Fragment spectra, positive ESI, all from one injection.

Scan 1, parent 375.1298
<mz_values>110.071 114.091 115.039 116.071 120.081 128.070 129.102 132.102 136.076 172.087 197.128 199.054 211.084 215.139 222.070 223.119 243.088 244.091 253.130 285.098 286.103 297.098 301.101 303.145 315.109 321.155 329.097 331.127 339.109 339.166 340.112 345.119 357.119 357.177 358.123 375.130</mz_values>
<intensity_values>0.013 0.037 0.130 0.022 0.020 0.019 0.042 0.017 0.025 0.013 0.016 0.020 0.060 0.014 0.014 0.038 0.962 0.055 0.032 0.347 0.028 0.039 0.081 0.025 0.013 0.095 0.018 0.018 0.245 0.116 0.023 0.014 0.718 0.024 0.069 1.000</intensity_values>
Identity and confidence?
Precursor loses H2O to 357.119, 2 H2O to 339.109, C5H8O4 to 243.088. Fragment formulas: 357.119 C17H17N4O5+, 339.109 C17H15N4O4+, 285.098 C14H13N4O3+. Ion formula probably C17H19N4O6+. Likely class: Pteridines and derivatives. It comes off at 2.4 min.
Ranked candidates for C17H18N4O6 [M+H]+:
- 33% Vitamin B2 aldehyde, Cc1cc2nc3c(=O)[nH]c(=O)nc-3n(CC(O)C(O)C(O)C=O)c2cc1C
- 13% Cc1cc2nc3c(=O)[nH]c(=O)nc-3n(CC3OC(O)C(O)C3O)c2cc1C
- 54% other

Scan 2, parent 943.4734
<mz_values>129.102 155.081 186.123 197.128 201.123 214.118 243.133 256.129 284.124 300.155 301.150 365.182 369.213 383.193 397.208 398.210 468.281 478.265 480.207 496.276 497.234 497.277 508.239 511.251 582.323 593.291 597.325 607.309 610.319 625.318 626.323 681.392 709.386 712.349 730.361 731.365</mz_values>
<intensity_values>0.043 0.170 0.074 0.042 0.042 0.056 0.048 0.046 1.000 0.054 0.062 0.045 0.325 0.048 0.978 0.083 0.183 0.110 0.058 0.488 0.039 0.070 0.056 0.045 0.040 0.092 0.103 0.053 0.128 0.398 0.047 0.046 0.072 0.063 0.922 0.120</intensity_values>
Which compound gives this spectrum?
Main product ions: 300.155 C13H22N3O5+, 284.124 C12H18N3O5+, 243.133 C11H19N2O4+, 214.118 C9H16N3O3+, 186.123 C8H16N3O2+, 155.081 C7H11N2O2+. Ion formula probably C40H67N10O16+. It comes off at 2.5 min.

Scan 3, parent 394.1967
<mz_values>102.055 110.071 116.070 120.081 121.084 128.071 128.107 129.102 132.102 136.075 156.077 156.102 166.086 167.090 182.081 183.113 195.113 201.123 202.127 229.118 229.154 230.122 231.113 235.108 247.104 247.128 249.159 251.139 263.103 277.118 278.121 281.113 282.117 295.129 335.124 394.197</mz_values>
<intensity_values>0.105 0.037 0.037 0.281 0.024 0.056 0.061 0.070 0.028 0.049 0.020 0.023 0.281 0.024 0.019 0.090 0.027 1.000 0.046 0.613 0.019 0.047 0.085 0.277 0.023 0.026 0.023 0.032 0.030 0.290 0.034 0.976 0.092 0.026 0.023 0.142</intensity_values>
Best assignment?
Fragment formulas: 281.113 C13H17N2O5+, 277.118 C14H17N2O4+, 229.118 C10H17N2O4+, 201.123 C9H17N2O3+, 166.086 C9H12NO2+, 120.081 C8H10N+. Likely Glu-Val-Phe, CC(C)C(NC(=O)C(N)CCC(=O)O)C(=O)NC(Cc1ccccc1)C(=O)O or a close isomer (C19H27N3O6, [M+H]+). It comes off at 2.4 min.

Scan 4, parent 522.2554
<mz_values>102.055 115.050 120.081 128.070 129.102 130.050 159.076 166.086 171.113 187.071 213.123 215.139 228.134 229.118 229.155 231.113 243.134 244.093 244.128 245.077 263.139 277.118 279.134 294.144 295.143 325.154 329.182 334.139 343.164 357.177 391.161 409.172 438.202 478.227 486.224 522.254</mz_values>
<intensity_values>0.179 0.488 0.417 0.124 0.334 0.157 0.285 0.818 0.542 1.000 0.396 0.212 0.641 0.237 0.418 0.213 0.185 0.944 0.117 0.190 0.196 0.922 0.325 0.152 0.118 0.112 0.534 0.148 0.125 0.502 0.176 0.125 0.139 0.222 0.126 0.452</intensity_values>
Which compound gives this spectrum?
Low-mass fragments fit 159.076 C6H11N2O3+, 120.081 C8H10N+, 115.050 C4H7N2O2+. Often a marker: 120.081 (phenylalanine immonium); isomers are possible. No formula scored well. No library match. It comes off at 2.4 min.

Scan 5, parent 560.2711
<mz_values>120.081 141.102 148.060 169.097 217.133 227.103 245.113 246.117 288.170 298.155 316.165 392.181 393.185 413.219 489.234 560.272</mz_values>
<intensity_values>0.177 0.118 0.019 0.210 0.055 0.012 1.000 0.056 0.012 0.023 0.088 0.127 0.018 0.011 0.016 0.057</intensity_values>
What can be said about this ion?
Assigned ions: 392.181 C19H26N3O6+, 245.113 C10H17N2O5+, 169.097 C8H13N2O2+, 120.081 C8H10N+. Likely CC(N)C(=O)N1CCCC1C(=O)NC(Cc1ccccc1)C(=O)N1CCCC1C(=O)NC(CCC(=O)O)C(=O)O or a close isomer (C27H37N5O8, [M+H]+). Likely class: Polypeptides. It comes off at 2.4 min.
Ranked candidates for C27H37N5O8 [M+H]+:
- 78% CC(N)C(=O)N1CCCC1C(=O)NC(Cc1ccccc1)C(=O)N1CCCC1C(=O)NC(CCC(=O)O)C(=O)O
- 22% other

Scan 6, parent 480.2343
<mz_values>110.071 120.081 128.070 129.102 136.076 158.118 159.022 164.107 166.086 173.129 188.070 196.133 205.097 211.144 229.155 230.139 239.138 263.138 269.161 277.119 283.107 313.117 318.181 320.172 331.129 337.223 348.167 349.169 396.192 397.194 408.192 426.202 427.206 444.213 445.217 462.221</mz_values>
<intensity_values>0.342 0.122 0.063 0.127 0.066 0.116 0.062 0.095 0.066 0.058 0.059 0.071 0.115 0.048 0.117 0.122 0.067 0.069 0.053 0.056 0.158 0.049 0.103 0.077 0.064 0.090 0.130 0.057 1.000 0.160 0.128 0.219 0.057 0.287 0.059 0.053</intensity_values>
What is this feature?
Precursor loses 2 H2O to 444.213, 3 H2O to 426.202, C6H10O5 to 318.181. Low-mass fragments fit 158.118 C8H16NO2+, 120.081 C8H10N+, 110.071 C5H8N3+. Often a marker: 110.071 (histidine immonium); isomers are possible. No formula scored well. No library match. It comes off at 2.5 min.

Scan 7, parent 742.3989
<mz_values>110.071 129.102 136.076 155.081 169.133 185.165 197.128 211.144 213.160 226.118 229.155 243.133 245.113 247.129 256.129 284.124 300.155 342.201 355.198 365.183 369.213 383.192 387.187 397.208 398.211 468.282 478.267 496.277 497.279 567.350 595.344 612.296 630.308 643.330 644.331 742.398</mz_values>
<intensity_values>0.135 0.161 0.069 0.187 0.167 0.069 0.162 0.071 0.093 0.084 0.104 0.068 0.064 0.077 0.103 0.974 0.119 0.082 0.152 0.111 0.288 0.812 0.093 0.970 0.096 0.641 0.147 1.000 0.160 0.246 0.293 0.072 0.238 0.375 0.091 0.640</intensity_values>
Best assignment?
Peaks explained: 643.330 C28H47N6O11+, 630.308 C26H44N7O11+, 169.133 C9H17N2O+, 155.081 C7H11N2O2+. Tentatively CCC(C)C(NC(=O)C(CCC(=O)O)NC(=O)CNC(=O)C1CCCN1C(=O)C(N)C(C)C)C(=O)NC(C(=O)NC(CCC(=O)O)C(=O)O)C(C)C or a related isomer (C33H55N7O12, [M+H]+). It comes off at 2.4 min.
Ranked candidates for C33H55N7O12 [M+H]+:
- 52% CCC(C)C(NC(=O)C(CCC(=O)O)NC(=O)CNC(=O)C1CCCN1C(=O)C(N)C(C)C)C(=O)NC(C(=O)NC(CCC(=O)O)C(=O)O)C(C)C
- 3% CC(C)CC(NC(=O)C(CCC(=O)O)NC(=O)CNC(=O)C1CCCN1C(=O)C(N)C(C)C)C(=O)NC(C(=O)NC(CCC(=O)O)C(=O)O)C(C)C (in silico)
- 45% other

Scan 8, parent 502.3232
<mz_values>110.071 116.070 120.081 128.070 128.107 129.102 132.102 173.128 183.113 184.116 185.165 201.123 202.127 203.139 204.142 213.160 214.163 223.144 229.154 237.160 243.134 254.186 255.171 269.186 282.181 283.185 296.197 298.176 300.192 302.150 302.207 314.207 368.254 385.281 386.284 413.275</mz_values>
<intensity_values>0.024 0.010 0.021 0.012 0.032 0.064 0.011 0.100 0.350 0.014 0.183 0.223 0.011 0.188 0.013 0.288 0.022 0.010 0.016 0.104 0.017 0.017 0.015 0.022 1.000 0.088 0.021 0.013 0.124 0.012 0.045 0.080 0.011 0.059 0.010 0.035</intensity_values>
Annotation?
Peaks explained: 282.181 C14H24N3O3+, 213.160 C11H21N2O2+, 201.123 C9H17N2O3+, 183.113 C9H15N2O2+. Ion formula probably C23H44N5O7+. It comes off at 2.4 min.
Ranked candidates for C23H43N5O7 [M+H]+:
- 10% CCC(C)C(NC(=O)C(CO)NC(=O)C(NC(=O)C(N)C(C)C)C(C)CC)C(=O)NC(C)C(=O)O (in silico)
- 5% CNC(C(=O)NC(CC(N)=O)C(=O)NC(CC(C)C)C(O)CC(C)C(=O)NC(C)C(=O)O)C(C)C
- 85% other

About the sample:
Organism or sample type: Streptomyces sp.
Acquired on: Q Exactive
Method: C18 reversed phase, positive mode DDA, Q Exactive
Material: culture extract
Medium: ISP-2 agar
Extract: methanol
Time: 14 days
Project: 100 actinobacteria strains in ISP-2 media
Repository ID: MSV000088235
